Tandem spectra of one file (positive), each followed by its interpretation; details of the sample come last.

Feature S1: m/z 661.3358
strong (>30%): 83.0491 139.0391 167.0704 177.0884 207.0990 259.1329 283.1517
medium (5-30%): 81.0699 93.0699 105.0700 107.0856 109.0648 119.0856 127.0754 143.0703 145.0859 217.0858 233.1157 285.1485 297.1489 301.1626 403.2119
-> Ranked ion formulas (unconfirmed): C37H50NaO9+ 0.11. Small ions: 145.0859 C7H13O3+, 143.0703 C7H11O3+, 139.0391 C7H7O3+, 127.0754 C7H11O2+, 119.0856 C9H11+, 109.0648 C7H9O+, 107.0856 C8H11+, 105.0700 C8H9+, 93.0699 C7H9+, 83.0491 C5H7O+, 81.0699 C6H9+. RT 5.5 min.

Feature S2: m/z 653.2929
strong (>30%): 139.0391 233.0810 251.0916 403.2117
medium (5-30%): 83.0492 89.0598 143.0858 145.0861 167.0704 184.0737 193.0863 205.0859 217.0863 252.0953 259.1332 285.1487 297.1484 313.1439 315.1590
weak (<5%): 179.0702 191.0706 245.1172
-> Tentative composition C36H45O11+. (p = 0.50). RT 5.3 min.
Annotated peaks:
  403.2117: C23H31O6+
  315.1590: C19H23O4+
  313.1439: C19H21O4+
  297.1484: C19H21O3+
  285.1487: C18H21O3+
  259.1332: C16H19O3+
  251.0916: C13H15O5+
  245.1172: C15H17O3+
  233.0810: C13H13O4+
  217.0863: C13H13O3+
  205.0859: C12H13O3+
  193.0863: C11H13O3+
  191.0706: C11H11O3+
  179.0702: C10H11O3+
  167.0704: C9H11O3+
  145.0861: C7H13O3+
  143.0858: C11H11+
  139.0391: C7H7O3+
  89.0598: C4H9O2+
  83.0492: C5H7O+

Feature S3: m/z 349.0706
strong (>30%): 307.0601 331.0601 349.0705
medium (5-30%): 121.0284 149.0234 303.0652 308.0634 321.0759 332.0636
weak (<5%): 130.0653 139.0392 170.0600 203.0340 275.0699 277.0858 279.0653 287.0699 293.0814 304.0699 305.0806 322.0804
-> Ion C20H13O6+, likely [M+H]+ of C20H12O6; structure open. (p = 0.76). RT 5.4 min.
Possible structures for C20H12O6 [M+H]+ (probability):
  Sphaerolone, O=C1C=C2OC3(O)CC(=O)c4c(O)cccc4C3=C2c2cccc(O)c21 (0.05)
  8-acetyl-1,6,11-trihydroxytetracene-5,12-dione, CC(=O)c1ccc2c(O)c3c(c(O)c2c1)C(=O)c1cccc(O)c1C3=O (0.03)
  O=C1C2=C3C(=O)c4c(O)cccc4C3(O)CC2C(=O)c2c(O)cccc21 (0.03)
  other (0.89)
Annotated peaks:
  349.0705: precursor
  331.0601: C20H11O5+ (loss of H2O)
  321.0759: C19H13O5+ (loss of CO)
  307.0601: C18H11O5+ (loss of C2H2O)
  303.0652: C19H11O4+ (loss of CH2O2)
  279.0653: C17H11O4+ (loss of C3H2O2)
  149.0234: C8H5O3+
  121.0284: C7H5O2+

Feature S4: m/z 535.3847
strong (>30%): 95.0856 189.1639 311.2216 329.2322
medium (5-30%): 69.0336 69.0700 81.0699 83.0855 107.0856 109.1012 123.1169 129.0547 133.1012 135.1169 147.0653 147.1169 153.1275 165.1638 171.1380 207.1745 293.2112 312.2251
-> Ranked ion formulas (unconfirmed): C28H55O9+ 0.63. Top candidate: [M+H]+ of C28H54O9. If C28H55O9+: fragment formulas: 329.2322 C18H33O5+, 293.2112 C18H29O3+, 207.1745 C14H23O+, 189.1639 C14H21+, 171.1380 C10H19O2+, 165.1638 C12H21+, 153.1275 C10H17O+, 147.1169 C11H15+, 147.0653 C6H11O4+, 135.1169 C10H15+, 133.1012 C10H13+, 129.0547 C6H9O3+, 123.1169 C9H15+, 109.1012 C8H13+, 107.0856 C8H11+, 95.0856 C7H11+, 83.0855 C6H11+, 81.0699 C6H9+, 69.0700 C5H9+, 69.0336 C4H5O+. RT 5.5 min.

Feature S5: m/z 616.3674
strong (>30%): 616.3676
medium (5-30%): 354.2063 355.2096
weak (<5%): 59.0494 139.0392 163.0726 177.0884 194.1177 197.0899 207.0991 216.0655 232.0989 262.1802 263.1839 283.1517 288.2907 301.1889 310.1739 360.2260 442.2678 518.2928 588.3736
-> Tentative composition C30H51N5NaO7+. This scan alone may not settle the call. (p = 0.70). RT 5.5 min.
Possible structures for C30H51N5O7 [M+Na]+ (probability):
  Destruxin B, CCC(C)C1N=C(O)C2CCCN2C(=O)C(CC(C)C)OC(=O)CCN=C(O)C(C)N(C)C(=O)C(C(C)C)N(C)C1=O (0.06)
  Trichodestruxin C, CC(C)CC1OC(=O)CCNC(=O)C(C)N(C)C(=O)C(C(C)C)N(C)C(=O)C(C(C)C)NC(=O)C2C(C)CCN2C1=O (0.05)
  other (0.89)
Annotated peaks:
  616.3676: precursor
  588.3736: C29H51N5NaO6+ (loss of CO)
  360.2260: C18H31N3NaO3+
  354.2063: C22H28NO3+
  310.1739: C13H25N3NaO4+
  301.1889: C16H26N2NaO2+
  288.2907: C17H38NO2+
  283.1517: C13H24NaO5+
  262.1802: C16H24NO2+
  216.0655: C12H10NO3+
  207.0991: C10H16NaO3+
  197.0899: C7H14N2NaO3+
  194.1177: C11H16NO2+
  177.0884: C9H14NaO2+
  139.0392: C7H7O3+
  59.0494: C3H7O+

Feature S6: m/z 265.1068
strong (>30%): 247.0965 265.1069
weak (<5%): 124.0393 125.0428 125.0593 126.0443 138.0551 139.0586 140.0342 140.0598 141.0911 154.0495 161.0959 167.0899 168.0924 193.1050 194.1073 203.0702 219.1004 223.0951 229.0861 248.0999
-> Ion formula C14H17O5+; adduct and structure open. This scan alone may not settle the call. (p = 0.97). RT 5.4 min.
Annotated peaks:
  265.1069: precursor
  247.0965: C14H15O4+ (loss of H2O)

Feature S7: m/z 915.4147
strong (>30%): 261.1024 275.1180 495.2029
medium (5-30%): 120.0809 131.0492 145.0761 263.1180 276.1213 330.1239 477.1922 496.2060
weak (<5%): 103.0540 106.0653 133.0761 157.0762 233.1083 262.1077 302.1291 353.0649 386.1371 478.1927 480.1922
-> Small ions: 145.0761 C9H9N2+, 120.0809 C8H10N+. RT 5.3 min.

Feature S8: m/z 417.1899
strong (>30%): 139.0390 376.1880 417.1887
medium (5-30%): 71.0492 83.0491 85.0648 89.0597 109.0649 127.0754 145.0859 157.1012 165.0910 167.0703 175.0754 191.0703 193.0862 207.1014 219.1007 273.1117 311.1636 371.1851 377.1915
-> Tentative composition C23H29O7+. (p = 0.61). RT 5.4 min.
Annotated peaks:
  417.1887: precursor
  376.1880: C21H28O6+•
  371.1851: C22H27O5+ (loss of CH2O2)
  311.1636: C20H23O3+
  273.1117: C16H17O4+
  207.1014: C12H15O3+
  193.0862: C11H13O3+
  191.0703: C11H11O3+
  175.0754: C11H11O2+
  167.0703: C9H11O3+
  165.0910: C10H13O2+
  157.1012: C12H13+
  145.0859: C7H13O3+
  139.0390: C7H7O3+
  127.0754: C7H11O2+
  109.0649: C7H9O+
  89.0597: C4H9O2+
  85.0648: C5H9O+
  83.0491: C5H7O+
  71.0492: C4H7O+

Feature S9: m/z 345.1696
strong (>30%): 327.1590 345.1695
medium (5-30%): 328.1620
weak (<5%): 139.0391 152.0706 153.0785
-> Ion C20H25O5+, likely [M+H]+ of C20H24O5; structure open. (p = 0.71). RT 5.4 min.
Possible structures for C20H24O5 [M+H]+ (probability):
  CCCc1cc(=O)oc2c(C(O)CC)c(O)c3c(c12)OC(C)(C)C=C3 (0.08)
  CC1(C)CCCC2(C)c3c(c(O)c4cc(CO)oc4c3O)C(=O)CC12 (0.06)
  CC1(C)CCCC2(C)c3c(O)c4c(c(O)c3C(=O)CC12)C=C(O)CO4 (0.04)
  other (0.82)
Annotated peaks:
  345.1695: precursor
  327.1590: C20H23O4+ (loss of H2O)

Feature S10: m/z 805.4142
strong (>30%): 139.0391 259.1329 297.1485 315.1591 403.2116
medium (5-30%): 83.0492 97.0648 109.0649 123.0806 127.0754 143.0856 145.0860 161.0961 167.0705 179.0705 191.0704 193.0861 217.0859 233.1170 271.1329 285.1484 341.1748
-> Tentative composition C46H61O12+. (p = 0.82). RT 5.5 min.
Annotated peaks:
  403.2116: C23H31O6+
  341.1748: C21H25O4+
  315.1591: C19H23O4+
  297.1485: C19H21O3+
  285.1484: C18H21O3+
  271.1329: C17H19O3+
  259.1329: C16H19O3+
  233.1170: C14H17O3+
  217.0859: C13H13O3+
  193.0861: C11H13O3+
  191.0704: C11H11O3+
  179.0705: C10H11O3+
  167.0705: C9H11O3+
  161.0961: C11H13O+
  145.0860: C7H13O3+
  143.0856: C11H11+
  139.0391: C7H7O3+
  127.0754: C7H11O2+
  123.0806: C8H11O+
  109.0649: C7H9O+
  97.0648: C6H9O+
  83.0492: C5H7O+

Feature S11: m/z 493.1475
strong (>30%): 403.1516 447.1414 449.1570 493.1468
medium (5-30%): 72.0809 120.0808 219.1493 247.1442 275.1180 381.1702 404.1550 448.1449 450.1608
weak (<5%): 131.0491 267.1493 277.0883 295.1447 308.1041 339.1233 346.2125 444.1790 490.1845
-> Mass differences fit CO2 to 449.1570, CH2O2 to 447.1414. Small ions: 120.0808 C8H10N+, 72.0809 C4H10N+. RT 5.6 min.

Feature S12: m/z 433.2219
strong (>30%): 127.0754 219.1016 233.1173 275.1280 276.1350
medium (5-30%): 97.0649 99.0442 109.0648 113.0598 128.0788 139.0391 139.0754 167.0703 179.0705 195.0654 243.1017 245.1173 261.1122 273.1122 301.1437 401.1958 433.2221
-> Ion C24H33O7+, likely [M+H]+ of C24H32O7; structure open. (p = 0.79). RT 5.3 min.
Annotated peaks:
  433.2221: precursor
  401.1958: C23H29O6+ (loss of CH4O)
  301.1437: C18H21O4+
  276.1350: C16H20O4+•
  275.1280: C16H19O4+
  273.1122: C16H17O4+
  261.1122: C15H17O4+
  245.1173: C15H17O3+
  243.1017: C15H15O3+
  233.1173: C14H17O3+
  219.1016: C13H15O3+
  195.0654: C10H11O4+
  179.0705: C10H11O3+
  167.0703: C9H11O3+
  139.0754: C8H11O2+
  139.0391: C7H7O3+
  127.0754: C7H11O2+
  113.0598: C6H9O2+
  109.0648: C7H9O+
  99.0442: C5H7O2+
  97.0649: C6H9O+

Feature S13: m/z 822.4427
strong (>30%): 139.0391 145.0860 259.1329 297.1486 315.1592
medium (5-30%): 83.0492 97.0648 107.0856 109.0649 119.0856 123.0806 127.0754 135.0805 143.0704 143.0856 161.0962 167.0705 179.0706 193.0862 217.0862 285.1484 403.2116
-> Likely Citreoviridin, COc1cc(=O)oc(C=CC=CC=CC(C)=CC2(C)OC(C)C(C)(O)C2O)c1C or a close isomer (C23H30O6, [2M+NH4]+). Another ion of the same compound would help confirm this. (p = 0.75). RT 5.5 min.
Annotated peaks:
  403.2116: C23H31O6+
  315.1592: C19H23O4+
  297.1486: C19H21O3+
  285.1484: C18H21O3+
  259.1329: C16H19O3+
  217.0862: C13H13O3+
  193.0862: C11H13O3+
  179.0706: C10H11O3+
  167.0705: C9H11O3+
  161.0962: C11H13O+
  145.0860: C7H13O3+
  143.0856: C11H11+
  143.0704: C7H11O3+
  139.0391: C7H7O3+
  135.0805: C9H11O+
  127.0754: C7H11O2+
  123.0806: C8H11O+
  119.0856: C9H11+
  109.0649: C7H9O+
  107.0856: C8H11+
  97.0648: C6H9O+
  83.0492: C5H7O+

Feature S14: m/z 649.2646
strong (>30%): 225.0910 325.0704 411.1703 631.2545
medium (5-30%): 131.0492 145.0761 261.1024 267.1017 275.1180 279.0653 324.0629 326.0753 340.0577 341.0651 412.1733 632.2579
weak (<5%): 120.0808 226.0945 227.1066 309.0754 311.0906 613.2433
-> Ranked ion formulas (unconfirmed): C29H41N6O9S+ 0.11; C37H37N4O7+ 0.10. Mass differences fit H2O to 631.2545. Small ions: 145.0761 C9H9N2+. RT 5.3 min.

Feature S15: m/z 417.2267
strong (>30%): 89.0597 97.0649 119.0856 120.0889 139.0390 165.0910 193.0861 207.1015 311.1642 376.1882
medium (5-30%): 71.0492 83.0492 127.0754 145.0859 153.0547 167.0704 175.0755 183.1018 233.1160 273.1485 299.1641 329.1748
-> Tentatively Citreoviridin D, COc1c(C)c(C=CC=CC=CC(C)=CC2(C)OC(C)C(C)(O)C2O)oc(=O)c1C or a related isomer (C24H32O6, [M+H]+). Class: Pyrans. (p = 0.50). RT 5.5 min.
Possible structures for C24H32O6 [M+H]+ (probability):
  Citreoviridin D, COc1c(C)c(C=CC=CC=CC(C)=CC2(C)OC(C)C(C)(O)C2O)oc(=O)c1C (0.18)
  Verrucosidin, COc1c(C)c(C2(C)OC2C(C)=CC(C)=CC2(C)OC(C)C3(C)OC23)oc(=O)c1C (0.06)
  other (0.76)
Annotated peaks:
  376.1882: C21H28O6+•
  329.1748: C20H25O4+ (loss of C4H8O2)
  311.1642: C20H23O3+
  299.1641: C19H23O3+
  273.1485: C17H21O3+
  207.1015: C12H15O3+
  193.0861: C11H13O3+
  183.1018: C10H15O3+
  175.0755: C11H11O2+
  167.0704: C9H11O3+
  165.0910: C10H13O2+
  153.0547: C8H9O3+
  145.0859: C7H13O3+
  139.0390: C7H7O3+
  127.0754: C7H11O2+
  119.0856: C9H11+
  97.0649: C6H9O+
  83.0492: C5H7O+
  71.0492: C4H7O+

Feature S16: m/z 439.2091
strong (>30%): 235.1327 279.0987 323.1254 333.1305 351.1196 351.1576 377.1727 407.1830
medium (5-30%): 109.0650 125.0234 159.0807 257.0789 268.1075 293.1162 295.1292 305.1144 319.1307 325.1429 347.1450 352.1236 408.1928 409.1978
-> Ranked ion formulas (unconfirmed): C19H36O9P+ 0.42; C24H32NaO6+ 0.13. Mass differences fit CH2O to 409.1978, CH4O to 407.1830. Small ions: 125.0234 C6H5O3+, 109.0650 C7H9O+. RT 5.6 min.

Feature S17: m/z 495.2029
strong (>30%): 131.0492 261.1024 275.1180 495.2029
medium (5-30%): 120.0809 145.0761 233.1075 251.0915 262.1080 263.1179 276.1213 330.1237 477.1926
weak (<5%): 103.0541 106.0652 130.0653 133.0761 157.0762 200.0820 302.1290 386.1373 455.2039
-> Ion C29H27N4O4+, likely [M+H]+ of C29H26N4O4; structure open. (p = 0.88). RT 5.3 min.
Annotated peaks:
  495.2029: precursor
  477.1926: C29H25N4O3+ (loss of H2O)
  330.1237: C20H16N3O2+
  275.1180: C18H15N2O+
  263.1179: C17H15N2O+
  261.1024: C17H13N2O+
  233.1075: C16H13N2+
  145.0761: C9H9N2+
  131.0492: C9H7O+
  120.0809: C8H10N+

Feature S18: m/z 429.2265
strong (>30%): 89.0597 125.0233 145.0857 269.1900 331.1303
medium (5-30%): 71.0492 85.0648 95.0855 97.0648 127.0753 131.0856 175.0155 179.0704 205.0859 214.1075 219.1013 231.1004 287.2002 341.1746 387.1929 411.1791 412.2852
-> Tentative composition C25H33O6+. (p = 0.63). RT 5.6 min.
Annotated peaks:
  341.1746: C21H25O4+ (loss of C4H8O2)
  287.2002: C19H27O2+
  269.1900: C19H25O+
  219.1013: C13H15O3+
  205.0859: C12H13O3+
  179.0704: C10H11O3+
  145.0857: C7H13O3+
  131.0856: C10H11+
  127.0753: C7H11O2+
  125.0233: C6H5O3+
  97.0648: C6H9O+
  95.0855: C7H11+
  85.0648: C5H9O+
  71.0492: C4H7O+

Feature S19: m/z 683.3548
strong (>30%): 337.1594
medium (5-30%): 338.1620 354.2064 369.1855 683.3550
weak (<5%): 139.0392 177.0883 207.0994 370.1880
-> Not annotated. RT 5.5 min.

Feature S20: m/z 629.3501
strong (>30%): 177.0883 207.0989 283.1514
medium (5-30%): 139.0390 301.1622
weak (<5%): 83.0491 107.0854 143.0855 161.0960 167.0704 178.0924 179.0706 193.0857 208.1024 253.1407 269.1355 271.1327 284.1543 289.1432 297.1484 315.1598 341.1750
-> Ranked ion formulas (unconfirmed): C30H54NaO12+ 0.33. Small ions: 139.0390 C7H7O3+. RT 5.5 min.

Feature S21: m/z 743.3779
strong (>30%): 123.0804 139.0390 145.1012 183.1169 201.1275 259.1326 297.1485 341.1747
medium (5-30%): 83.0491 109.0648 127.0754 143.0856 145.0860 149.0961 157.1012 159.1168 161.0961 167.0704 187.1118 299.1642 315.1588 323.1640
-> Tentative composition C42H56NaO10+. This scan alone may not settle the call. (p = 0.64). RT 5.5 min.
Annotated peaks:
  341.1747: C21H25O4+
  323.1640: C21H23O3+
  315.1588: C19H23O4+
  299.1642: C19H23O3+
  297.1485: C19H21O3+
  259.1326: C16H19O3+
  201.1275: C14H17O+
  187.1118: C13H15O+
  183.1169: C14H15+
  167.0704: C9H11O3+
  161.0961: C11H13O+
  159.1168: C12H15+
  157.1012: C12H13+
  149.0961: C10H13O+
  145.1012: C11H13+
  145.0860: C7H13O3+
  143.0856: C11H11+
  139.0390: C7H7O3+
  127.0754: C7H11O2+
  123.0804: C8H11O+
  109.0648: C7H9O+
  83.0491: C5H7O+

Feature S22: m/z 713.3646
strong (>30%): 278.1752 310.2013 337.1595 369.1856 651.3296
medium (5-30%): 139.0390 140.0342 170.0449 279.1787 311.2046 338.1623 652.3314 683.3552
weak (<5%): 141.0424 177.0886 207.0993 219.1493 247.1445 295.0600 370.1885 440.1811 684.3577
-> Mass differences fit CH2O to 683.3552. Small ions: 170.0449 C7H8NO4+, 140.0342 C6H6NO3+, 139.0390 C7H7O3+. RT 5.3 min.

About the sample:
Study organism: Alternaria
Acquired on: Q Exactive
Preparation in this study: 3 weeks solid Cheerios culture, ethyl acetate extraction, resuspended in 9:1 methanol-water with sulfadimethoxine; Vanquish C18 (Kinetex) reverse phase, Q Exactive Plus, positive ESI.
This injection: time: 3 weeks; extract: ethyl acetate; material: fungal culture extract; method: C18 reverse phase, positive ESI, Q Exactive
Study: Chemical and Genetic Fungal Diversity
